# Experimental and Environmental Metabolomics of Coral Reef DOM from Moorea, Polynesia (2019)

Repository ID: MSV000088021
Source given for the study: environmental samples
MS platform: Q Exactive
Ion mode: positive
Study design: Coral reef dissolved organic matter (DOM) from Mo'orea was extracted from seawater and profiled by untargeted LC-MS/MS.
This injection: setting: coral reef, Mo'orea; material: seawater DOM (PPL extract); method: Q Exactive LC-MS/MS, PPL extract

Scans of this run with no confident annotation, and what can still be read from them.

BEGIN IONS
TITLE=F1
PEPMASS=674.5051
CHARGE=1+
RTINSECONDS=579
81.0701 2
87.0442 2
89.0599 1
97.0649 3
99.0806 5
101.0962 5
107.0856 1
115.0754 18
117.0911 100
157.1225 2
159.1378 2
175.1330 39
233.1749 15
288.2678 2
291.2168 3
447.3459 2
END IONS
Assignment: Likely PPG (11), CC(O)COC(C)COC(C)COC(C)COC(C)COC(C)COC(C)COC(C)COC(C)COC(C)COC(C)CO (C33H68O12, [M+NH4]+). Likely class: Organooxygen compounds.
Fragment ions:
m/z 99.0806 C6H11O+
m/z 101.0962 C6H13O+
m/z 115.0754 C6H11O2+
m/z 117.0911 C6H13O2+
m/z 175.1330 C9H19O3+
m/z 233.1749 C12H25O4+
Structure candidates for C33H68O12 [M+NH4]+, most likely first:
PPG (11), CC(O)COC(C)COC(C)COC(C)COC(C)COC(C)COC(C)COC(C)COC(C)COC(C)COC(C)CO, p=71%
other, p=29%

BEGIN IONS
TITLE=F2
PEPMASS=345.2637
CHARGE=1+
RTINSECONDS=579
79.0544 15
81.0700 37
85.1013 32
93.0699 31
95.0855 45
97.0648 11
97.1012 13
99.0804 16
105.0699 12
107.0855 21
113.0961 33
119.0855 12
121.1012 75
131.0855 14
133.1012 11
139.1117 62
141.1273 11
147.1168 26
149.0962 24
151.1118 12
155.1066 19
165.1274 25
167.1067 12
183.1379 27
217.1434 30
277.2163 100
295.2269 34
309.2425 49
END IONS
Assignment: A weak lead: FA 18:1;O3 methyl ester, C19H36O5, [M+H]+.
Fragment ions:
m/z 79.0544 C6H7+
m/z 81.0700 C6H9+
m/z 85.1013 C6H13+
m/z 93.0699 C7H9+
m/z 95.0855 C7H11+
m/z 97.0648 C6H9O+
m/z 97.1012 C7H13+
m/z 99.0804 C6H11O+
m/z 105.0699 C8H9+
m/z 107.0855 C8H11+
m/z 113.0961 C7H13O+
m/z 119.0855 C9H11+
m/z 121.1012 C9H13+
m/z 131.0855 C10H11+
m/z 133.1012 C10H13+
m/z 139.1117 C9H15O+
m/z 141.1273 C9H17O+
m/z 147.1168 C11H15+
m/z 149.0962 C10H13O+
m/z 151.1118 C10H15O+
m/z 155.1066 C9H15O2+
m/z 165.1274 C11H17O+
m/z 167.1067 C10H15O2+
m/z 183.1379 C11H19O2+
m/z 217.1434 C11H21O4+
m/z 277.2163 C18H29O2+ loss of CH8O3
m/z 295.2269 C18H31O3+ loss of CH6O2
m/z 309.2425 C19H33O3+ loss of 2 H2O

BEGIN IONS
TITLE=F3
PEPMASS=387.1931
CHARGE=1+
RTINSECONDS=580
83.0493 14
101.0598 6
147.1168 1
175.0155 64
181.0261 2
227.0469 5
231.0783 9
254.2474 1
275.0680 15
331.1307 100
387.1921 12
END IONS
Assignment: Best ion formula, uncertain: C21H27N2O5+. A better scan would help confirm this.

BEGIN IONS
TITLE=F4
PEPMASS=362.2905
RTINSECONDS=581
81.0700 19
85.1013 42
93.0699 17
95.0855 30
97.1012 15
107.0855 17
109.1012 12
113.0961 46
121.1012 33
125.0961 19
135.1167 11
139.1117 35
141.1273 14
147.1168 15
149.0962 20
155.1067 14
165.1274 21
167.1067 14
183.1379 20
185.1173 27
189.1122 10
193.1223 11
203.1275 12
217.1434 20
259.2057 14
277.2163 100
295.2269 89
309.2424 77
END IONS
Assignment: A weak lead: FA 18:1;O3 methyl ester, C19H36O5, [M+NH4]+.
Fragment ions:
m/z 81.0700 C6H9+
m/z 85.1013 C6H13+
m/z 93.0699 C7H9+
m/z 95.0855 C7H11+
m/z 97.1012 C7H13+
m/z 107.0855 C8H11+
m/z 109.1012 C8H13+
m/z 113.0961 C7H13O+
m/z 121.1012 C9H13+
m/z 125.0961 C8H13O+
m/z 135.1167 C10H15+
m/z 139.1117 C9H15O+
m/z 141.1273 C9H17O+
m/z 147.1168 C11H15+
m/z 149.0962 C10H13O+
m/z 155.1067 C9H15O2+
m/z 165.1274 C11H17O+
m/z 167.1067 C10H15O2+
m/z 183.1379 C11H19O2+
m/z 185.1173 C10H17O3+
m/z 189.1122 C9H17O4+
m/z 193.1223 C12H17O2+
m/z 203.1275 C10H19O4+
m/z 217.1434 C11H21O4+
m/z 259.2057 C18H27O+
m/z 277.2163 C18H29O2+ loss of CH11NO3
m/z 295.2269 C18H31O3+ loss of CH9NO2
m/z 309.2424 C19H33O3+ loss of 2 H2O + NH3

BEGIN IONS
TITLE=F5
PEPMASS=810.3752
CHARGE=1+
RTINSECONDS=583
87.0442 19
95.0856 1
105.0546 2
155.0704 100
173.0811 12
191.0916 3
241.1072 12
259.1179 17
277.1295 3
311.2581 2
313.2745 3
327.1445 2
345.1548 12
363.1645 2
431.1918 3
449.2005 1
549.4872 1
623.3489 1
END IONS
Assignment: Likely CC(O)CC(=O)OC(C)CC(=O)OC(C)CC(=O)OC(C)CC(=O)OC(C)CC(=O)OC(C)CC(=O)OC(C)CC(=O)OC(C)CC(=O)OC(C)CC(=O)O (C36H56O19, [M+NH4]+). Likely class: Carboxylic acids and derivatives.
Fragment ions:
m/z 87.0442 C4H7O2+
m/z 155.0704 C8H11O3+
m/z 173.0811 C8H13O4+
m/z 241.1072 C12H17O5+
m/z 259.1179 C12H19O6+
m/z 345.1548 C16H25O8+
Structure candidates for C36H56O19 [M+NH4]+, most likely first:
CC(O)CC(=O)OC(C)CC(=O)OC(C)CC(=O)OC(C)CC(=O)OC(C)CC(=O)OC(C)CC(=O)OC(C)CC(=O)OC(C)CC(=O)OC(C)CC(=O)O, p=75%
other, p=25%

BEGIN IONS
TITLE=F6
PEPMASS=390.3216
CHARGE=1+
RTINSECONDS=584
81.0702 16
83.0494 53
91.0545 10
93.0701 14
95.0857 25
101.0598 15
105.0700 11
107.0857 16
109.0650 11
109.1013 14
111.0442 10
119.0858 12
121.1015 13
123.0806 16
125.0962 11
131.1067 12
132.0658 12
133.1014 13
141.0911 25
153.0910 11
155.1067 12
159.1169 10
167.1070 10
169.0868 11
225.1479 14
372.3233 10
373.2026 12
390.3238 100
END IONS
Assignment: Best ion formula, uncertain: C21H44NO5+. A better scan would help confirm this.
Fragment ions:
m/z 81.0702 C6H9+
m/z 83.0494 C5H7O+
m/z 91.0545 C7H7+
m/z 93.0701 C7H9+
m/z 95.0857 C7H11+
m/z 101.0598 C5H9O2+
m/z 105.0700 C8H9+
m/z 107.0857 C8H11+
m/z 109.0650 C7H9O+
m/z 109.1013 C8H13+
m/z 111.0442 C6H7O2+
m/z 119.0858 C9H11+
m/z 121.1015 C9H13+
m/z 123.0806 C8H11O+
m/z 125.0962 C8H13O+
m/z 131.1067 C7H15O2+
m/z 133.1014 C10H13+
m/z 141.0911 C8H13O2+
m/z 153.0910 C9H13O2+
m/z 155.1067 C9H15O2+
m/z 159.1169 C12H15+
m/z 167.1070 C10H15O2+
m/z 169.0868 C9H13O3+
m/z 390.3238 C21H44NO5+ (precursor)

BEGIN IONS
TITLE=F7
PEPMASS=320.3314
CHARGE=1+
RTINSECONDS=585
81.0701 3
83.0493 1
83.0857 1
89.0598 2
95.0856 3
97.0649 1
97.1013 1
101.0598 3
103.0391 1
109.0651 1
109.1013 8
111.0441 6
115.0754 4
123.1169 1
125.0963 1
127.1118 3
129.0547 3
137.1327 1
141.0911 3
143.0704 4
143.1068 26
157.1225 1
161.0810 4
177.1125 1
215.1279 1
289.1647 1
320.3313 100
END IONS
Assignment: Small ions: 123.1169 C9H15+, 115.0754 C6H11O2+, 111.0441 C6H7O2+, 109.1013 C8H13+, 101.0598 C5H9O2+, 95.0856 C7H11+, 89.0598 C4H9O2+, 81.0701 C6H9+.

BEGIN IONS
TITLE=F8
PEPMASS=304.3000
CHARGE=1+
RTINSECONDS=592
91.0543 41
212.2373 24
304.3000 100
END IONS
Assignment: [M]+ of C21H38N: Benzododecinium, CCCCCCCCCCCC[N+](C)(C)Cc1ccccc1, or an isomer much like it. Likely class: Benzene and substituted derivatives.
Fragment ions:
m/z 91.0543 C7H7+
m/z 212.2373 C14H30N+ loss of C7H8
m/z 304.3000 C21H38N+ (precursor)
Structure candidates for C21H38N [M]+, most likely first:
Benzododecinium, CCCCCCCCCCCC[N+](C)(C)Cc1ccccc1, p=97%
other, p=3%

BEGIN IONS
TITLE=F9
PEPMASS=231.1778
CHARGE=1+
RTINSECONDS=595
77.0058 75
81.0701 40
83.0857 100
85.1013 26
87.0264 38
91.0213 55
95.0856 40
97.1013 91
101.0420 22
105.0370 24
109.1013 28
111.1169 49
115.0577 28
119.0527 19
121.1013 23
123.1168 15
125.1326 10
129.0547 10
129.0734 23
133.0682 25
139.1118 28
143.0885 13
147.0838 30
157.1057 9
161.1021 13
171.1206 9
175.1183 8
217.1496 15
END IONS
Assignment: Candidate ion formulas, none certain: C13H27OS+ 0.79. The first would be C13H26OS as [M+H]+. Assuming C13H27OS+: fragment formulas: 171.1206 C10H19S+, 147.0838 C7H15OS+, 143.0885 C8H15S+, 139.1118 C9H15O+, 133.0682 C6H13OS+, 129.0734 C7H13S+, 125.1326 C9H17+, 123.1168 C9H15+, 121.1013 C9H13+, 119.0527 C5H11OS+, 115.0577 C6H11S+, 111.1169 C8H15+, 109.1013 C8H13+, 105.0370 C4H9OS+, 101.0420 C5H9S+, 97.1013 C7H13+, 95.0856 C7H11+, 91.0213 C3H7OS+, 87.0264 C4H7S+, 85.1013 C6H13+, 83.0857 C6H11+, 81.0701 C6H9+, 77.0058 C2H5OS+.

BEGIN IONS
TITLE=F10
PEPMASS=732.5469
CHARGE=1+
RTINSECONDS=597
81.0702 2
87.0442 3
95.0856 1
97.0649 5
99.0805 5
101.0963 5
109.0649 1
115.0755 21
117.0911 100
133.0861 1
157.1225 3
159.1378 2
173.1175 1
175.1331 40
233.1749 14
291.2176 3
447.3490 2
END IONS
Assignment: Likely PPG (12), CC(O)COC(C)COC(C)COC(C)COC(C)COC(C)COC(C)COC(C)COC(C)COC(C)COC(C)COC(C)CO (C36H74O13, [M+NH4]+). Likely class: Organooxygen compounds.
Fragment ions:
m/z 97.0649 C6H9O+
m/z 99.0805 C6H11O+
m/z 101.0963 C6H13O+
m/z 115.0755 C6H11O2+
m/z 117.0911 C6H13O2+
m/z 175.1331 C9H19O3+
m/z 233.1749 C12H25O4+
Structure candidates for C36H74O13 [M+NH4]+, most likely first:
PPG (12), CC(O)COC(C)COC(C)COC(C)COC(C)COC(C)COC(C)COC(C)COC(C)COC(C)COC(C)COC(C)CO, p=89%
other, p=11%

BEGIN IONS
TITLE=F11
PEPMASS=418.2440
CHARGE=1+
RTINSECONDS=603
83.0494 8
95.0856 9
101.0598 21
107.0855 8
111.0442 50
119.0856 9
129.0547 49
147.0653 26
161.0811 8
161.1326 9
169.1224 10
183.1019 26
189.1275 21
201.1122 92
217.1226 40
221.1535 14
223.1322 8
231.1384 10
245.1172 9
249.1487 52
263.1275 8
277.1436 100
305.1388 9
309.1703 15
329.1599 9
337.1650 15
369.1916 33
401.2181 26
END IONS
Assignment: Composition C20H36NO8+; not identified further.
Fragment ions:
m/z 83.0494 C5H7O+
m/z 95.0856 C7H11+
m/z 101.0598 C5H9O2+
m/z 107.0855 C8H11+
m/z 111.0442 C6H7O2+
m/z 119.0856 C9H11+
m/z 129.0547 C6H9O3+
m/z 147.0653 C6H11O4+
m/z 161.0811 C7H13O4+
m/z 161.1326 C12H17+
m/z 169.1224 C10H17O2+
m/z 183.1019 C10H15O3+
m/z 189.1275 C13H17O+
m/z 201.1122 C10H17O4+
m/z 217.1226 C14H17O2+
m/z 221.1535 C14H21O2+
m/z 223.1322 C13H19O3+
m/z 305.1388 C17H21O5+
m/z 309.1703 C17H25O5+
m/z 329.1599 C16H25O7+ loss of C4H11NO
m/z 337.1650 C18H25O6+ loss of C2H11NO2
m/z 369.1916 C19H29O7+ loss of CH7NO
m/z 401.2181 C20H33O8+ loss of NH3

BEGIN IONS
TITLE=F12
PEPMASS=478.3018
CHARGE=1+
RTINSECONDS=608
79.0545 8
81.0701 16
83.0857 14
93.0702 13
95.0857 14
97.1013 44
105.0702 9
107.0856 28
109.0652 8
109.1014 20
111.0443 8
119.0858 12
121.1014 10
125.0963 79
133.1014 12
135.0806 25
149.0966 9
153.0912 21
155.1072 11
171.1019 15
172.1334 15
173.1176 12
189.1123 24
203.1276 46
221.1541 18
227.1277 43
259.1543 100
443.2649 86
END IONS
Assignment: Best ion formula, uncertain: C23H44NO9+.
Fragment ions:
m/z 79.0545 C6H7+
m/z 81.0701 C6H9+
m/z 83.0857 C6H11+
m/z 93.0702 C7H9+
m/z 95.0857 C7H11+
m/z 97.1013 C7H13+
m/z 105.0702 C8H9+
m/z 107.0856 C8H11+
m/z 109.0652 C7H9O+
m/z 109.1014 C8H13+
m/z 111.0443 C6H7O2+
m/z 119.0858 C9H11+
m/z 121.1014 C9H13+
m/z 125.0963 C8H13O+
m/z 133.1014 C10H13+
m/z 135.0806 C9H11O+
m/z 149.0966 C10H13O+
m/z 153.0912 C9H13O2+
m/z 155.1072 C9H15O2+
m/z 171.1019 C9H15O3+
m/z 172.1334 C9H18NO2+
m/z 173.1176 C9H17O3+
m/z 189.1123 C9H17O4+
m/z 203.1276 C10H19O4+
m/z 221.1541 C14H21O2+
m/z 227.1277 C12H19O4+
m/z 259.1543 C13H23O5+
m/z 443.2649 C23H39O8+ loss of H2O + NH3

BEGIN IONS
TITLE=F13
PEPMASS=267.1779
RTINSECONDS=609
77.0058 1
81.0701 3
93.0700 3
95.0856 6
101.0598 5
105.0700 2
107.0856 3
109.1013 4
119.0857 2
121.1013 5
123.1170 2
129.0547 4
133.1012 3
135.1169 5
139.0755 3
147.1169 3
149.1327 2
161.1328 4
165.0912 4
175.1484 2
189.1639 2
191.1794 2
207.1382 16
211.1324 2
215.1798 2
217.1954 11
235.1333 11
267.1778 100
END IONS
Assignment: Best ion formula, uncertain: C16H27OS+. A better scan would help confirm this.
Fragment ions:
m/z 77.0058 C2H5OS+
m/z 81.0701 C6H9+
m/z 93.0700 C7H9+
m/z 95.0856 C7H11+
m/z 105.0700 C8H9+
m/z 107.0856 C8H11+
m/z 109.1013 C8H13+
m/z 119.0857 C9H11+
m/z 121.1013 C9H13+
m/z 123.1170 C9H15+
m/z 133.1012 C10H13+
m/z 135.1169 C10H15+
m/z 147.1169 C11H15+
m/z 149.1327 C11H17+
m/z 161.1328 C12H17+
m/z 175.1484 C13H19+ loss of C3H8OS
m/z 189.1639 C14H21+ loss of C2H6OS
m/z 191.1794 C14H23+ loss of C2H4OS
m/z 215.1798 C16H23+ loss of H4OS
m/z 217.1954 C16H25+ loss of H2OS
m/z 267.1778 C16H27OS+ (precursor)

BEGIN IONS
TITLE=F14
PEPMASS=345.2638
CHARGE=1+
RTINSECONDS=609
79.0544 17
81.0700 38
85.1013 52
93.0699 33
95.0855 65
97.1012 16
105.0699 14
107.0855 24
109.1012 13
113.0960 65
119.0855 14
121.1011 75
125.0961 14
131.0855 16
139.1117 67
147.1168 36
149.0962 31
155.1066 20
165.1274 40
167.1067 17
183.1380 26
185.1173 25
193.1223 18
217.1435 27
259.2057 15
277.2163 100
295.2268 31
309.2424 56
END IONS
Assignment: A weak lead: FA 18:1;O3 methyl ester, C19H36O5, [M+H]+.
Fragment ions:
m/z 79.0544 C6H7+
m/z 81.0700 C6H9+
m/z 85.1013 C6H13+
m/z 93.0699 C7H9+
m/z 95.0855 C7H11+
m/z 97.1012 C7H13+
m/z 105.0699 C8H9+
m/z 107.0855 C8H11+
m/z 109.1012 C8H13+
m/z 113.0960 C7H13O+
m/z 119.0855 C9H11+
m/z 121.1011 C9H13+
m/z 125.0961 C8H13O+
m/z 131.0855 C10H11+
m/z 139.1117 C9H15O+
m/z 147.1168 C11H15+
m/z 149.0962 C10H13O+
m/z 155.1066 C9H15O2+
m/z 165.1274 C11H17O+
m/z 167.1067 C10H15O2+
m/z 183.1380 C11H19O2+
m/z 185.1173 C10H17O3+
m/z 217.1435 C11H21O4+
m/z 259.2057 C18H27O+ loss of CH10O4
m/z 277.2163 C18H29O2+ loss of CH8O3
m/z 295.2268 C18H31O3+ loss of CH6O2
m/z 309.2424 C19H33O3+ loss of 2 H2O

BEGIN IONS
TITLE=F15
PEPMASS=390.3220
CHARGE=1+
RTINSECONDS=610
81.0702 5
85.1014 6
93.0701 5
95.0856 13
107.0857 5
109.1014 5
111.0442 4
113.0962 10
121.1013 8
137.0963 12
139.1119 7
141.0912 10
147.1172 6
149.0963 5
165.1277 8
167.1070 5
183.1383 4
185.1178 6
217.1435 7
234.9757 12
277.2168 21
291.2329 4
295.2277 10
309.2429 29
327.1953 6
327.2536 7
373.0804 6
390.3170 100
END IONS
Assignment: Candidate ion formulas, none certain: C21H44NO5+ 0.71. Assuming C21H44NO5+: main product ions: 327.2536 C19H35O4+, 309.2429 C19H33O3+, 295.2277 C18H31O3+, 291.2329 C19H31O2+, 277.2168 C18H29O2+, 217.1435 C11H21O4+, 185.1178 C10H17O3+, 183.1383 C11H19O2+, 167.1070 C10H15O2+, 165.1277 C11H17O+, 149.0963 C10H13O+, 147.1172 C11H15+, 141.0912 C8H13O2+, 139.1119 C9H15O+, 137.0963 C9H13O+, 121.1013 C9H13+, 113.0962 C7H13O+, 111.0442 C6H7O2+, 109.1014 C8H13+, 107.0857 C8H11+, 95.0856 C7H11+, 93.0701 C7H9+, 85.1014 C6H13+, 81.0702 C6H9+.

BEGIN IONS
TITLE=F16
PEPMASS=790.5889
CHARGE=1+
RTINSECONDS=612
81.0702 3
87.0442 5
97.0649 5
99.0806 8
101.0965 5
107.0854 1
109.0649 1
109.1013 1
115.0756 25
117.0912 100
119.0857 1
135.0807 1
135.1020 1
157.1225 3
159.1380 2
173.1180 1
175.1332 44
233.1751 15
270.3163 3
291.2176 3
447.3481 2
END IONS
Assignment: Likely CC(O)COC(C)COC(C)COC(C)COC(C)COC(C)COC(C)COC(C)COC(C)COC(C)COC(C)COC(C)COC(C)CO (C39H80O14, [M+NH4]+). Likely class: Organooxygen compounds.
Fragment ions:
m/z 87.0442 C4H7O2+
m/z 97.0649 C6H9O+
m/z 99.0806 C6H11O+
m/z 101.0965 C6H13O+
m/z 115.0756 C6H11O2+
m/z 117.0912 C6H13O2+
m/z 175.1332 C9H19O3+
m/z 233.1751 C12H25O4+
Structure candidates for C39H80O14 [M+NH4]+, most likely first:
CC(O)COC(C)COC(C)COC(C)COC(C)COC(C)COC(C)COC(C)COC(C)COC(C)COC(C)COC(C)COC(C)CO, p=76%
other, p=24%

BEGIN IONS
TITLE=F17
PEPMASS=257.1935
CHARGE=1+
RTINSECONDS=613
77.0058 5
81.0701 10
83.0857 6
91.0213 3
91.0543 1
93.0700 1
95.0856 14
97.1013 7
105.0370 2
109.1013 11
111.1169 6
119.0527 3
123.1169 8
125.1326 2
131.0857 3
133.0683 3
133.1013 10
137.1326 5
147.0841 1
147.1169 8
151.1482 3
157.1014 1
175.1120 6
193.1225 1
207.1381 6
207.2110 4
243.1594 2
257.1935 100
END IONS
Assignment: Likely formula C15H28OS ([M+H]+, ion C15H29OS+).
Fragment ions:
m/z 77.0058 C2H5OS+
m/z 81.0701 C6H9+
m/z 83.0857 C6H11+
m/z 91.0213 C3H7OS+
m/z 91.0543 C7H7+
m/z 93.0700 C7H9+
m/z 95.0856 C7H11+
m/z 97.1013 C7H13+
m/z 105.0370 C4H9OS+
m/z 109.1013 C8H13+
m/z 111.1169 C8H15+
m/z 119.0527 C5H11OS+
m/z 123.1169 C9H15+
m/z 125.1326 C9H17+
m/z 133.0683 C6H13OS+
m/z 133.1013 C10H13+
m/z 137.1326 C10H17+
m/z 147.0841 C7H15OS+
m/z 151.1482 C11H19+
m/z 207.2110 C15H27+ loss of H2OS
m/z 257.1935 C15H29OS+ (precursor)

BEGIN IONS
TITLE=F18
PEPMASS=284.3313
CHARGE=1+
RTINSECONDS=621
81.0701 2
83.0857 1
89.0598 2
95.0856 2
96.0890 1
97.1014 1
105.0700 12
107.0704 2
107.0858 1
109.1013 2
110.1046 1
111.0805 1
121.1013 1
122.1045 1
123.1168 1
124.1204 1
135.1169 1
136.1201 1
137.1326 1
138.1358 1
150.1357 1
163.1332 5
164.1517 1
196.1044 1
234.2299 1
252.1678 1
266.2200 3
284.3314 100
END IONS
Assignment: Best ion formula, uncertain: C19H42N+.

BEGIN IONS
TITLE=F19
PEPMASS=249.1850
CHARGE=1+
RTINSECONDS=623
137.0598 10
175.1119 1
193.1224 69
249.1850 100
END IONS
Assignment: Likely 3',5'-Bis(tert-butyl)-4'-hydroxyacetophenone, CC(=O)c1cc(C(C)(C)C)c(O)c(C(C)(C)C)c1 (C16H24O2, [M+H]+).
Fragment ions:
m/z 137.0598 C8H9O2+
m/z 193.1224 C12H17O2+ (*c1cc(C(C)=O)cc(C(C)(C)C)c1O)
m/z 249.1850 C16H25O2+ (precursor)
Structure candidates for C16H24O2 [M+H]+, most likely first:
3',5'-Bis(tert-butyl)-4'-hydroxyacetophenone, CC(=O)c1cc(C(C)(C)C)c(O)c(C(C)(C)C)c1, p=86%
1-(3,5-dibutyl-4-hydroxyphenyl)ethanone, CCCCc1cc(C(C)=O)cc(CCCC)c1O, p=4%
other, p=10%
